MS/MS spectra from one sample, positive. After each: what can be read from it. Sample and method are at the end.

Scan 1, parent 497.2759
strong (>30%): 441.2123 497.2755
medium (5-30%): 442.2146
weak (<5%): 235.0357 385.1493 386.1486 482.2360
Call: Precursor loses C4H8 to 441.2123. Best ion formula, uncertain: C26H34N8NaO+. A better scan would help confirm this. Retention 5.7 min.

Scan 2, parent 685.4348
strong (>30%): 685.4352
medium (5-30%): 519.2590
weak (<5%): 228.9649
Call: Best ion formula, uncertain: C42H63NaO4P+. A better scan would help confirm this. Retention 6.4 min.

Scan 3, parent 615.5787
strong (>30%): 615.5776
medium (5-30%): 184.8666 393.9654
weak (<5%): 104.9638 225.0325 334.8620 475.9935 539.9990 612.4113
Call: Reads as inorganic or metal-containing ion. A better scan would help confirm this. Retention 6.5 min.

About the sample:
Organism listed for the study: Skin microbe isolates
Instrument: impact HD
Run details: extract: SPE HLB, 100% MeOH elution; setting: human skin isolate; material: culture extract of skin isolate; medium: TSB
Study: Human Skin Microbiome Isolates
Keywords: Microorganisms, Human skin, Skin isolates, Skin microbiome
